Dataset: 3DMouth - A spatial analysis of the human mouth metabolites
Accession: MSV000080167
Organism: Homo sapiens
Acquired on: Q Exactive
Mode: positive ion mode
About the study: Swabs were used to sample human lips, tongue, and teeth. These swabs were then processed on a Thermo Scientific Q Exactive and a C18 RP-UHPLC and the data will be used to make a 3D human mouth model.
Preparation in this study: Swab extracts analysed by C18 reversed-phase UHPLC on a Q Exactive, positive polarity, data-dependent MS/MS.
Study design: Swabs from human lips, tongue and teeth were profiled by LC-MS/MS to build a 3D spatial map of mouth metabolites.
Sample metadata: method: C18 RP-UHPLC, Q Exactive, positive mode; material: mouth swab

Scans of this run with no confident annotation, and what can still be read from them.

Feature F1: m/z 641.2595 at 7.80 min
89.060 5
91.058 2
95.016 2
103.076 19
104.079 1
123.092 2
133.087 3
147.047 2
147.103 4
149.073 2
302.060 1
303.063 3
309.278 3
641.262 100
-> Fragments with one fitting formula: 89.060 C4H9O2+. Commonly read as 89.060 (polyethylene glycol unit), though other structures fit.

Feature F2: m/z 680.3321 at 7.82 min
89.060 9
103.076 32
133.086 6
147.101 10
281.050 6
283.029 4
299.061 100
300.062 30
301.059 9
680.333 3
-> Likely siloxane background ion. Estimated probability 0.95.

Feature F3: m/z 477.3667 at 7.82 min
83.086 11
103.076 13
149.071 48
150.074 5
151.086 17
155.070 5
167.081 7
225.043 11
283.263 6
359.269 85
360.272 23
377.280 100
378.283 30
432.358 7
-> Best ion formula, uncertain: C28H49N2O4+. Estimated probability 0.75.
Peak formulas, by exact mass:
  377.280: C22H37N2O3+
  359.269: C22H35N2O2+
  283.263: C18H35O2+
  167.081: C8H11N2O2+
  151.086: C8H11N2O+
  149.071: C8H9N2O+
  103.076: C5H11O2+
  83.086: C6H11+

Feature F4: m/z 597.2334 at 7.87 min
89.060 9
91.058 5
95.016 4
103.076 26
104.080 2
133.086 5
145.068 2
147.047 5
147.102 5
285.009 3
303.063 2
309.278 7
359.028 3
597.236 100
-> Fragments with one fitting formula: 89.060 C4H9O2+. Commonly read as 89.060 (polyethylene glycol unit), though other structures fit.

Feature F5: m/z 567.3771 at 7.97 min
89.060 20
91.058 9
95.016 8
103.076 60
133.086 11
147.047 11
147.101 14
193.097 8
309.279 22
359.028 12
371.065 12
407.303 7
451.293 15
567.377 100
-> Best ion formula, uncertain: C32H52N2NaO5+. This ion alone may not settle the call. Estimated probability 0.70.
Peak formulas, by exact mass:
  567.377: C32H52N2NaO5+ (precursor)
  451.293: C26H40N2NaO3+
  147.101: C7H15O3+
  103.076: C5H11O2+

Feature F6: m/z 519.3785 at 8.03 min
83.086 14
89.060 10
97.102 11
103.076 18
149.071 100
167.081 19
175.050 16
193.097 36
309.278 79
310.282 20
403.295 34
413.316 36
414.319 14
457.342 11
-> Fragments with one fitting formula: 97.102 C7H13+, 89.060 C4H9O2+, 83.086 C6H11+. Candidate ion formulas, none certain: C30H51N2O5+ (score 0.29, explains 92%).

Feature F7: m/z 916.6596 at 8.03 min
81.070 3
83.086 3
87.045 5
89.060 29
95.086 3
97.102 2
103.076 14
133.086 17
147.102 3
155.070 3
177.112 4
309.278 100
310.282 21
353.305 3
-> [M+NH4]+ of C46H90O16; probably CCCCCCCCC=CCCCCCCCC(=O)OCCOCCOCCOCCOCCOCCOCCOCCOCCOCCOCCOCCOCCOCCO or a near isomer. Estimated probability 0.73.
Peak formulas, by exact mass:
  309.278: C20H37O2+
  177.112: C8H17O4+
  133.086: C6H13O3+
  103.076: C5H11O2+
  89.060: C4H9O2+
  87.045: C4H7O2+
Chance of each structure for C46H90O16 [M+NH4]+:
  CCCCCCCCC=CCCCCCCCC(=O)OCCOCCOCCOCCOCCOCCOCCOCCOCCOCCOCCOCCOCCOCCO 73%
  none of these 27%

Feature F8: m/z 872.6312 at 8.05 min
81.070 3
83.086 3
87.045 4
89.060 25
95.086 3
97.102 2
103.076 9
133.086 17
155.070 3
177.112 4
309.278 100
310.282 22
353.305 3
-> Ion C44H90NO15+, likely [M+NH4]+ of C44H86O15; structure open. Estimated probability 0.83.
Peak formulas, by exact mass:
  309.278: C20H37O2+
  177.112: C8H17O4+
  133.086: C6H13O3+
  103.076: C5H11O2+
  89.060: C4H9O2+
Chance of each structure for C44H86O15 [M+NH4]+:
  CCCCCCCCC=CCCCCCCCC(=O)OCCOCCOCCOCCOCCOCCOCCOCCOCCOCCOCCOCCOCCO (in silico) 21%
  none of these 79%

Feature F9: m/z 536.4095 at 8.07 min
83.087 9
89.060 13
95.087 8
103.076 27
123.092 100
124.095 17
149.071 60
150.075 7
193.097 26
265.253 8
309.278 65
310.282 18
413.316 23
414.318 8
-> Fragments with one fitting formula: 95.087 C7H11+, 89.060 C4H9O2+, 83.087 C6H11+.

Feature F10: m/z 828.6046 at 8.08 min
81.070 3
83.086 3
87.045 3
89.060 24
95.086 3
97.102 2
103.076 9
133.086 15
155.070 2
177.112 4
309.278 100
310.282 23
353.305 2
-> [M+NH4]+ of C42H82O14; a weak lead is CCCCCCCCC=CCCCCCCCC(=O)OCCOCCOCCOCCOCCOCCOCCOCCOCCOCCOCCOCCO or something close to it. Estimated probability 0.68.
Peak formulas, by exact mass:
  309.278: C20H37O2+
  177.112: C8H17O4+
  133.086: C6H13O3+
  103.076: C5H11O2+
  89.060: C4H9O2+
Chance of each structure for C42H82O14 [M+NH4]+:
  CCCCCCCCC=CCCCCCCCC(=O)OCCOCCOCCOCCOCCOCCOCCOCCOCCOCCOCCOCCO 68%
  none of these 32%

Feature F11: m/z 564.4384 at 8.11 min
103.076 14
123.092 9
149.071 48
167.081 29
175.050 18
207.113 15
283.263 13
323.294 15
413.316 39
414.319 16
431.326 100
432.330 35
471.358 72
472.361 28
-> Best ion formula, uncertain: C32H58N3O5+. This ion alone may not settle the call. Estimated probability 0.78.
Peak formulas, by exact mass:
  471.358: C29H47N2O3+
  431.326: C26H43N2O3+
  323.294: C21H39O2+
  283.263: C18H35O2+
  207.113: C11H15N2O2+
  175.050: C9H7N2O2+
  167.081: C8H11N2O2+
  149.071: C8H9N2O+
  123.092: C7H11N2+
  103.076: C5H11O2+

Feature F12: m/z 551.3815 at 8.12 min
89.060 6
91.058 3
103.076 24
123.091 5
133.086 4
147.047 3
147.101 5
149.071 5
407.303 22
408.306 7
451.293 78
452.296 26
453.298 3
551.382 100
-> Best ion formula, uncertain: C32H52N2NaO4+. This ion alone may not settle the call. Estimated probability 0.70.
Peak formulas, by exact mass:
  551.382: C32H52N2NaO4+ (precursor)
  451.293: C26H40N2NaO3+
  147.101: C7H15O3+
  103.076: C5H11O2+

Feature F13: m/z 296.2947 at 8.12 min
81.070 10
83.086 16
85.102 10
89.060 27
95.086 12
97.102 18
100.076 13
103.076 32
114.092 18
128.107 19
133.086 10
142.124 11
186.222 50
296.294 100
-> Ion C19H38NO+, likely [M+H]+ of C19H37NO; structure open. Estimated probability 0.83.
Peak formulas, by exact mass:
  296.294: C19H38NO+ (precursor)
  186.222: C12H28N+
  142.124: C8H16NO+
  128.107: C7H14NO+
  114.092: C6H12NO+
  100.076: C5H10NO+
  97.102: C7H13+
  95.086: C7H11+
  85.102: C6H13+
  83.086: C6H11+
  81.070: C6H9+

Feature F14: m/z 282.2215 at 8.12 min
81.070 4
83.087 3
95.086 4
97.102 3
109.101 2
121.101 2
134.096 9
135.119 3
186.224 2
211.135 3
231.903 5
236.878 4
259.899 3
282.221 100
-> Best ion formula, uncertain: C20H28N+. A better scan would help confirm this. Estimated probability 0.83.
Peak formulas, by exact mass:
  282.221: C20H28N+ (precursor)
  135.119: C10H15+
  134.096: C9H12N+
  121.101: C9H13+
  109.101: C8H13+
  97.102: C7H13+
  95.086: C7H11+
  83.087: C6H11+
  81.070: C6H9+

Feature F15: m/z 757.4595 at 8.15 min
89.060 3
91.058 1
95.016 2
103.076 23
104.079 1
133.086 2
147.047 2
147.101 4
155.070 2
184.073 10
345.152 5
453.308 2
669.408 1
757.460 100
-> Fragments with one fitting formula: 89.060 C4H9O2+.
